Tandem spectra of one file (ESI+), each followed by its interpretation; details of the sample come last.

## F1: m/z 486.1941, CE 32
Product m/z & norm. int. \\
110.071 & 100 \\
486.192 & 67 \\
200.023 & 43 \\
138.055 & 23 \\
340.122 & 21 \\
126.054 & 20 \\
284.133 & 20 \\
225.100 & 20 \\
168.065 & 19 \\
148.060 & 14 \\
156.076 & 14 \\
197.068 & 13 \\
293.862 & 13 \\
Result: Tentative composition C18H28N7O9+. Another ion of the same compound would help confirm this. RT = 43 s.
Peak formulas, by exact mass: 110.071: C5H8N3+; 126.054: C4H6N4O+•; 138.055: C7H8NO2+; 148.060: C5H10NO4+; 156.076: C6H10N3O2+; 168.065: C8H10NO3+; 197.068: C7H9N4O3+; 225.100: C11H15NO4+•; 486.192: C18H28N7O9+ (precursor)

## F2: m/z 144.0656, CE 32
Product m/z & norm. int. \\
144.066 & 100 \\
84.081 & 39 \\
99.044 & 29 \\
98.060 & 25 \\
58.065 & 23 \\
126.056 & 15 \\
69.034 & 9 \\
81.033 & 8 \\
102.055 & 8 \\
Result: The ion is C6H10NO3+. This scan alone may not settle the call. RT = 45 s.
Peak formulas, by exact mass: 58.065: C3H8N+ (C3H2O3 lost); 69.034: C4H5O+ (C2H5NO2 lost); 81.033: C5H5O+ (CH5NO2 lost); 98.060: C5H8NO+ (CH2O2 lost); 99.044: C5H7O2+ (CH3NO lost); 102.055: C4H8NO2+ (C2H2O lost); 144.066: C6H10NO3+ (precursor)

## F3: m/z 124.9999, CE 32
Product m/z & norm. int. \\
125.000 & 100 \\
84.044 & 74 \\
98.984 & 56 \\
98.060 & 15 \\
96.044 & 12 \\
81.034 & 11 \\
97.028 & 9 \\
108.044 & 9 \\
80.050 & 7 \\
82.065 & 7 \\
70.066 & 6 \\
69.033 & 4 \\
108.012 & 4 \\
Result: The ion is C2H6O4P+. This scan alone may not settle the call. RT = 40 s

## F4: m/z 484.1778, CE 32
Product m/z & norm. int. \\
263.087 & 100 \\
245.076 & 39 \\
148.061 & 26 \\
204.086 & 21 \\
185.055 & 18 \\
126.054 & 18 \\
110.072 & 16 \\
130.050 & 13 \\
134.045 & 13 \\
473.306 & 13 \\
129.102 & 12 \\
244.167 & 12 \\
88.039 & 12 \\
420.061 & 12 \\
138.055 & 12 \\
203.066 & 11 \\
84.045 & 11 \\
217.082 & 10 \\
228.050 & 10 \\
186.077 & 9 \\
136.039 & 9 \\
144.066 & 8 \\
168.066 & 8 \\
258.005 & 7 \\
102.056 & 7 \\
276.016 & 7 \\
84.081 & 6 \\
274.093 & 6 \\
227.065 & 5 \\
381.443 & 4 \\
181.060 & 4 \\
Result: Low-mass fragments fit 168.066 C8H10NO3+, 138.055 C7H8NO2+, 130.050 C5H8NO3+, 129.102 C6H13N2O+, 110.072 C5H8N3+, 88.039 C3H6NO2+, 84.081 C5H10N+, 84.045 C4H6NO+. Often a marker: 110.072 (histidine immonium); isomers are possible. RT = 45 s

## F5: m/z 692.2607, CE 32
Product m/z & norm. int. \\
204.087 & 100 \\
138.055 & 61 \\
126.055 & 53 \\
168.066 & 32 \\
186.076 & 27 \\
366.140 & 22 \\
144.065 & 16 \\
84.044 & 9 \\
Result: [M+H]+ of C26H45NO20; a weak lead is alpha-Galp-(1->4)-[alpha-Fucp-(1->2)]-Galp-(1->4)-GlcpNAc, CC(=O)NC1C(O)OC(CO)C(OC2OC(CO)C(OC3OC(CO)C(O)C(O)C3O)C(O)C2OC2OC(C)C(O)C(O)C2O)C1O or something close to it. Likely class: Organooxygen compounds. RT = 45 s.
Peak formulas, by exact mass: 84.044: C4H6NO+; 126.055: C6H8NO2+; 138.055: C7H8NO2+; 144.065: C6H10NO3+; 168.066: C8H10NO3+; 186.076: C8H12NO4+; 204.087: C8H14NO5+; 366.140: C14H24NO10+

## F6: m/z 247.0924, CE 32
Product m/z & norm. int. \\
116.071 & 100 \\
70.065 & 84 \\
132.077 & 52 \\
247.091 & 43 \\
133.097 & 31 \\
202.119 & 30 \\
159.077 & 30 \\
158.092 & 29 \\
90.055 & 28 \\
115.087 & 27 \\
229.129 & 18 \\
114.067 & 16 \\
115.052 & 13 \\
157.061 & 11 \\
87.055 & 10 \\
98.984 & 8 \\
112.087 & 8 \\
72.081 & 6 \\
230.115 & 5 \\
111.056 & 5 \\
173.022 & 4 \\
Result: Tentative composition C9H15N2O6+. The spectrum may be mixed. RT = 44 s.
Ranked candidates: 9% NC(=O)CC(NC1OC(CO)C(O)C1O)C(=O)O as [M+H-H2O]+; 8% 5,6-Dihydrouridine, O=C1CCN(C2OC(CO)C(O)C2O)C(=O)N1 as [M+H]+; 83% something else
Peak formulas, by exact mass: 70.065: C4H8N+; 72.081: C4H10N+; 87.055: C3H7N2O+; 90.055: C3H8NO2+; 111.056: C5H7N2O+; 115.087: C5H11N2O+; 116.071: C5H10NO2+; 133.097: C5H13N2O2+; 157.061: C6H9N2O3+ (C3H6O3 lost); 159.077: C6H11N2O3+ (C3H4O3 lost); 247.091: C9H15N2O6+ (precursor)

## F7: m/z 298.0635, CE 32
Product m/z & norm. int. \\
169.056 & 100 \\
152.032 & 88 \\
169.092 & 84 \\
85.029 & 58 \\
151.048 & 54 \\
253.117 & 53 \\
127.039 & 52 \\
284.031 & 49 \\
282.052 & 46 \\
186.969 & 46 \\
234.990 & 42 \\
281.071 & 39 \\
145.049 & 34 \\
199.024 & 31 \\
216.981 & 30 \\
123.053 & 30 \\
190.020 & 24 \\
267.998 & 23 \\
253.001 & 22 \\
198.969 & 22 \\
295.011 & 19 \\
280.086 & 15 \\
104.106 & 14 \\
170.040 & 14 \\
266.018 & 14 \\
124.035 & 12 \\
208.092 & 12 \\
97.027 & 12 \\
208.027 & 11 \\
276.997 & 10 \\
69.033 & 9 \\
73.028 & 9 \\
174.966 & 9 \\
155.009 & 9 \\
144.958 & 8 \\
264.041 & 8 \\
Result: Low-mass fragments fit 85.029 C4H5O2+. The spectrum may be mixed. RT = 40 s

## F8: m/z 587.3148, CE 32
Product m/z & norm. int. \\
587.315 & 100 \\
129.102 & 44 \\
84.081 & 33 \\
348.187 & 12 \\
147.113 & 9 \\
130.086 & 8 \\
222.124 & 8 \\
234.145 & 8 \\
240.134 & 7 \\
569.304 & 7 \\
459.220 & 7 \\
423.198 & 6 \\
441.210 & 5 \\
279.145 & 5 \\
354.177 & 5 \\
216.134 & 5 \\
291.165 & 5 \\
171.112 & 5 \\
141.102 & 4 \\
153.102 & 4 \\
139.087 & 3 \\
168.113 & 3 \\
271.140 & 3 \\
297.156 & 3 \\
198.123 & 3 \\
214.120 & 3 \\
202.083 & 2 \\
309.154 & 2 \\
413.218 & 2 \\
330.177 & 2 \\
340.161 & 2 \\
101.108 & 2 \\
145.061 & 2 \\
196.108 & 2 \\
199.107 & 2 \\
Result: Ion C24H43N8O9+, likely [M+H]+ of C24H42N8O9; structure open. RT = 44 s.
Ranked candidates for C24H42N8O9 [M+H]+: 12% NCCCCC(NC(=O)C(CO)NC(=O)CNC(=O)CNC(=O)C(CCCCN)NC(=O)C1CCC(=O)N1)C(=O)O (in silico); 88% something else
Peak formulas, by exact mass: 84.081: C5H10N+; 101.108: C5H13N2+; 129.102: C6H13N2O+; 130.086: C6H12NO2+; 139.087: C7H11N2O+; 141.102: C7H13N2O+; 145.061: C5H9N2O3+; 147.113: C6H15N2O2+; 153.102: C8H13N2O+; 168.113: C8H14N3O+; 171.112: C8H15N2O2+; 196.108: C9H14N3O2+; 198.123: C9H16N3O2+; 199.107: C9H15N2O3+; 216.134: C9H18N3O3+; 222.124: C11H16N3O2+; 234.145: C9H20N3O4+; 240.134: C11H18N3O3+; 279.145: C13H19N4O3+; 309.154: C13H25O8+; 348.187: C13H26N5O6+; 423.198: C18H27N6O6+; 441.210: C18H29N6O7+; 459.220: C18H31N6O8+; 569.304: C24H41N8O8+ (H2O lost); 587.315: C24H43N8O9+ (precursor)

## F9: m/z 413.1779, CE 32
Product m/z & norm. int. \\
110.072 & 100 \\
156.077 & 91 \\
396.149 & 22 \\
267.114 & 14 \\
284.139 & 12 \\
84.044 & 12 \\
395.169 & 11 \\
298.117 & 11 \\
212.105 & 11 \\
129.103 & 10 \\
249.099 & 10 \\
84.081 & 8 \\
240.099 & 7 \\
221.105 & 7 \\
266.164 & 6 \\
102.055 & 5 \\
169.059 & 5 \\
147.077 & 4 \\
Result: Ion C16H25N6O7+, likely [M+H]+ of C16H24N6O7; structure open. RT = 43 s.
Ranked candidates for C16H24N6O7 [M+H]+: 7% NC(=O)CCC(NC(=O)C(N)CCC(=O)O)C(=O)NC(Cc1cnc[nH]1)C(=O)O; 5% NC(=O)CCC(N)C(=O)NC(CCC(=O)O)C(=O)NC(Cc1cnc[nH]1)C(=O)O; 88% something else
Peak formulas, by exact mass: 84.044: C4H6NO+; 84.081: C5H10N+; 102.055: C4H8NO2+; 110.072: C5H8N3+; 129.103: C6H13N2O+; 147.077: C5H11N2O3+; 156.077: C6H10N3O2+; 212.105: C11H16O4+•; 240.099: C10H14N3O4+; 249.099: C11H13N4O3+; 284.139: C14H16N6O+•; 395.169: C16H23N6O6+ (H2O lost)

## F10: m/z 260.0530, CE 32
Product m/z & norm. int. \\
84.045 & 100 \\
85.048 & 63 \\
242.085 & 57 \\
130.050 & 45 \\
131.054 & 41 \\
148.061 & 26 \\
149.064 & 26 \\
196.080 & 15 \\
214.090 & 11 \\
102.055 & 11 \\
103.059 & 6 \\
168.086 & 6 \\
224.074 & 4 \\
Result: The ion is C6H15NO8P+. This scan alone may not settle the call. The spectrum may be mixed. RT = 45 s

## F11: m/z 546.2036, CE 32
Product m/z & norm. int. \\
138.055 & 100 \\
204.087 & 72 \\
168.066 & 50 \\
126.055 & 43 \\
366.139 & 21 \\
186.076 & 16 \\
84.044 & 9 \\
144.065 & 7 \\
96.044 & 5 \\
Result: [M+H]+ of C20H35NO16; a weak lead is beta-Galp-(1->4)-Glcp-(1->3)-GalpNAc, CC(=O)NC1C(O)OC(CO)C(O)C1OC1OC(CO)C(OC2OC(CO)C(O)C(O)C2O)C(O)C1O or something close to it. Likely class: Organooxygen compounds. RT = 44 s.
Peak formulas, by exact mass: 84.044: C4H6NO+; 96.044: C5H6NO+; 126.055: C6H8NO2+; 138.055: C7H8NO2+; 144.065: C6H10NO3+; 168.066: C8H10NO3+; 186.076: C8H12NO4+; 204.087: C8H14NO5+; 366.139: C14H24NO10+

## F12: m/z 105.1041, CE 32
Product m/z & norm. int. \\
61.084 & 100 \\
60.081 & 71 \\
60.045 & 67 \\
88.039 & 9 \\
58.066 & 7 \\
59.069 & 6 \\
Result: Low-mass fragments fit 60.081 C3H10N+, 60.045 C2H6NO+, 58.066 C3H8N+. The spectrum may be mixed. RT = 39 s

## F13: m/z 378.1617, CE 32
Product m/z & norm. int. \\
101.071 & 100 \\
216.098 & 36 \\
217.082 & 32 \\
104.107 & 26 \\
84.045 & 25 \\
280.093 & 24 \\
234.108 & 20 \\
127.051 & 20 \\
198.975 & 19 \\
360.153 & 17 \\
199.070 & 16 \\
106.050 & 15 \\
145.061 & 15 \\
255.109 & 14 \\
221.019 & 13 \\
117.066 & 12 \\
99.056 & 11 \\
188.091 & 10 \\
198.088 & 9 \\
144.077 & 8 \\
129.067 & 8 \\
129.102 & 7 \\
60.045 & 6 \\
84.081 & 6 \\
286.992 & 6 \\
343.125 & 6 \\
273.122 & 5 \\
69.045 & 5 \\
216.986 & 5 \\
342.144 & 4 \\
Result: Tentative composition C13H24N5O8+. RT = 40 s.
Peak formulas, by exact mass: 60.045: C2H6NO+; 69.045: C3H5N2+; 84.045: C4H6NO+; 84.081: C5H10N+; 99.056: C4H7N2O+; 101.071: C4H9N2O+; 104.107: C5H14NO+; 106.050: C3H8NO3+; 117.066: C4H9N2O2+; 127.051: C5H7N2O2+; 129.067: C5H9N2O2+; 129.102: C6H13N2O+; 144.077: C5H10N3O2+; 145.061: C5H9N2O3+; 188.091: C8H14NO4+; 198.088: C8H12N3O3+; 199.070: C6H9N5O3+•; 216.098: C8H14N3O4+; 217.082: C8H13N2O5+; 234.108: C8H16N3O5+; 280.093: C12H14N3O5+ (CH10N2O3 lost); 343.125: C13H19N4O7+ (H2O + NH3 lost)

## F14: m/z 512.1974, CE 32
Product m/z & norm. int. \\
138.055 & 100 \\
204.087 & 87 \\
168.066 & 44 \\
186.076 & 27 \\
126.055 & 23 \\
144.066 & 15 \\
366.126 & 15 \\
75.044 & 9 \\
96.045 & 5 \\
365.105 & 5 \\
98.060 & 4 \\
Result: Likely Glycan Le-A Trisaccharide, CC(=O)NC1C(O)OC(CO)C(OC2OC(C)C(O)C(O)C2O)C1OC1OC(CO)C(O)C(O)C1O or a close isomer (C20H35NO15, [M+H-H2O]+). Likely class: Organooxygen compounds. RT = 42 s.
Peak formulas, by exact mass: 75.044: C3H7O2+; 96.045: C5H6NO+; 98.060: C5H8NO+; 126.055: C6H8NO2+; 138.055: C7H8NO2+; 144.066: C6H10NO3+; 168.066: C8H10NO3+; 186.076: C8H12NO4+; 204.087: C8H14NO5+

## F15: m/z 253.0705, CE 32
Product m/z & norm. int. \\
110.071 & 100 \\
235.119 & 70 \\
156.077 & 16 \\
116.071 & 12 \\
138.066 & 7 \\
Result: Low-mass fragments fit 156.077 C6H10N3O2+, 138.066 C6H8N3O+, 116.071 C5H10NO2+, 110.071 C5H8N3+. Often a marker: 110.071 (histidine immonium); isomers are possible. RT = 43 s

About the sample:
Organism: Homo sapiens
MS platform: Thermo Q Exactive HF-X Orbitrap
Study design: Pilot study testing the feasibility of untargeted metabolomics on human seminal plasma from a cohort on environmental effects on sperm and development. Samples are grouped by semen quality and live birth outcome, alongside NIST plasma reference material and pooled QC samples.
Sample metadata: clinical group: normal semen quality; birth outcome: Live birth; material: seminal plasma; seminal quality: NSQ
Study: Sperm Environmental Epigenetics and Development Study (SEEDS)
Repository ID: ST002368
